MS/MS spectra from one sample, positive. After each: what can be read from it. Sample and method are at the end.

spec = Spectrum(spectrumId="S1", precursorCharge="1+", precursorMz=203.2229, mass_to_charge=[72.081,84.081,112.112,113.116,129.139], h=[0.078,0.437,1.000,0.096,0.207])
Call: Likely Spermine, NCCCNCCCCNCCCN (C10H26N4, [M+H]+). Some main peaks are unassigned, so the spectrum may be mixed. Observed at 0.8 min.

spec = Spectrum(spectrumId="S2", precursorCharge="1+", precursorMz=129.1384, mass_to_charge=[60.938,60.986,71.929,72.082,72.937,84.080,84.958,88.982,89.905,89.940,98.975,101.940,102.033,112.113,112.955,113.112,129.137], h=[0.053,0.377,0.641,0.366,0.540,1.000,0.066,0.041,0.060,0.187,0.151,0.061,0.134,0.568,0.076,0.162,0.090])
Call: Ion formula C7H17N2+; adduct and structure open. May be an in-source fragment. Some main peaks are unassigned, so the spectrum may be mixed. Observed at 0.8 min.

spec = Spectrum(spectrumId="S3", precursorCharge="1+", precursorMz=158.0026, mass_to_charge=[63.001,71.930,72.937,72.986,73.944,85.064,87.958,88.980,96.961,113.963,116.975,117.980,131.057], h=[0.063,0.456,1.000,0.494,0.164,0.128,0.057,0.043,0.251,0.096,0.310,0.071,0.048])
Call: Likely inorganic or metal-containing ion. Observed at 0.8 min.

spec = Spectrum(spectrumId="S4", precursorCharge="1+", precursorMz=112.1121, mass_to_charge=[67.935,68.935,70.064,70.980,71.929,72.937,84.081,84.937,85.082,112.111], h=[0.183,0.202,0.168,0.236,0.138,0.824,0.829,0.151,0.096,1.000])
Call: Ion formula C7H14N+; adduct and structure open. This ion alone may not settle the call. Observed at 0.8 min.

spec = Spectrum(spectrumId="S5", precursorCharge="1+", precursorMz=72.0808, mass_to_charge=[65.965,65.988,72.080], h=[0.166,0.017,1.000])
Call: Ion formula C4H10N+; adduct and structure open. A better scan would help confirm this. Observed at 0.8 min.

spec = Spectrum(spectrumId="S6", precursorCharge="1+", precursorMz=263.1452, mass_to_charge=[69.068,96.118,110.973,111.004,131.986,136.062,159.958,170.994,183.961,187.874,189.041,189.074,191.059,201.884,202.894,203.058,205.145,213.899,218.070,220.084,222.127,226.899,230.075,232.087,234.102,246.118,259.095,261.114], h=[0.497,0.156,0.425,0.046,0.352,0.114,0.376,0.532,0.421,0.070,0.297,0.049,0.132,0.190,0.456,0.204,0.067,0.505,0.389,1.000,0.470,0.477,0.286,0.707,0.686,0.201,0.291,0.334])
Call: Tentative composition C8H19N6O4+. A better scan would help confirm this. Some main peaks are unassigned, so the spectrum may be mixed. Observed at 0.8 min.

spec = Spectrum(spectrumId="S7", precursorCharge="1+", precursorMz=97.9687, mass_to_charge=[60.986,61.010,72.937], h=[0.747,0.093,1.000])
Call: Likely inorganic or metal-containing ion. A better scan would help confirm this. Observed at 0.9 min.

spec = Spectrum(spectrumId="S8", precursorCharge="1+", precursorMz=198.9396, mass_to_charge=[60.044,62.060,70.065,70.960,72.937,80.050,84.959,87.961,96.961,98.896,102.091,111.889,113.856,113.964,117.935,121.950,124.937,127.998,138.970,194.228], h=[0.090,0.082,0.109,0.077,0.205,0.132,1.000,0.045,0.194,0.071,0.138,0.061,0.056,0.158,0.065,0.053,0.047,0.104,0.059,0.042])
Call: Likely inorganic or metal-containing ion. Observed at 0.9 min.

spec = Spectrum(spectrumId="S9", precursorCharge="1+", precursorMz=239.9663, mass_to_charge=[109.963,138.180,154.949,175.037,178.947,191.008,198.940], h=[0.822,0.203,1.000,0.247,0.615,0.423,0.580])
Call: Likely inorganic or metal-containing ion. Observed at 0.9 min.

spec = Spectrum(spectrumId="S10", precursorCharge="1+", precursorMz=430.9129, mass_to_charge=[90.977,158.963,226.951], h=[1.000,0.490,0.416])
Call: Probably not a sample metabolite as such: salt cluster ion, C6H6O12Na7+. Observed at 1.0 min.

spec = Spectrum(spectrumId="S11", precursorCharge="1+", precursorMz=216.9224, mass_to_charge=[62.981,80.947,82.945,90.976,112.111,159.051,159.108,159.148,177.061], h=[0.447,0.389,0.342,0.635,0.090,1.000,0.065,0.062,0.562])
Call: Probably not a sample metabolite as such: salt cluster ion, C2O2ClF3Na3+. A better scan would help confirm this. Observed at 1.0 min.

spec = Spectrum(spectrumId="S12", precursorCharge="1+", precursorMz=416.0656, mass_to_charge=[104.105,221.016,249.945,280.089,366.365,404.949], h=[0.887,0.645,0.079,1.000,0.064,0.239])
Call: No confident match or formula. Observed at 1.0 min.

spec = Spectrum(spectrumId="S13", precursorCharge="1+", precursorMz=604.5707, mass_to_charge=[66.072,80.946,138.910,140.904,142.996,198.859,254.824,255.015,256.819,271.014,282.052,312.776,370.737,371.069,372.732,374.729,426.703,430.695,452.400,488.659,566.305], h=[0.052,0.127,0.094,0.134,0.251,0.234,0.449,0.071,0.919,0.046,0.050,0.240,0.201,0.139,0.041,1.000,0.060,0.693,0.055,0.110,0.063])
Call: Likely inorganic or metal-containing ion. Observed at 1.1 min.

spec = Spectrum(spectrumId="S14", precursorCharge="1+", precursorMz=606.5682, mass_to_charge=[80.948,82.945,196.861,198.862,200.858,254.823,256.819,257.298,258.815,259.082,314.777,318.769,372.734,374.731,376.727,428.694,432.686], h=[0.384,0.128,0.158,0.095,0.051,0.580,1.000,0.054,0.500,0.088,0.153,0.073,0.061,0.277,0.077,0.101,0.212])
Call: Likely inorganic or metal-containing ion. Observed at 1.2 min.

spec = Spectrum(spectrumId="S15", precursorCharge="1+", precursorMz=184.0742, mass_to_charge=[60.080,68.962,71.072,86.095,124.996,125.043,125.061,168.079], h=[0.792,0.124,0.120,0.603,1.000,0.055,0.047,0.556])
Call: Ion formula C5H15NO4P+; adduct and structure open. A better scan would help confirm this. Observed at 1.2 min.

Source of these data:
Organism: Homo sapiens
Instrument: 6540 Q-TOF LC/MS
Study design: Human MAIT cells from healthy donors were stimulated for 16 h with cytokines (IL-12/IL-18), anti-CD3/CD28 antibodies or both, and compared with unstimulated cells. The study asks how TCR-dependent and TCR-independent stimulation change the intracellular metabolome.
Material: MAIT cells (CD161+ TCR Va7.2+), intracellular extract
Time: 16 h
Treatment: unstimulated control
Title: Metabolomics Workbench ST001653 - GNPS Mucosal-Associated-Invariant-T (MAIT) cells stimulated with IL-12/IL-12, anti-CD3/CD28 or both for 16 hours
Keywords: GNPS, Metabolomics, Metabolomics Workbench
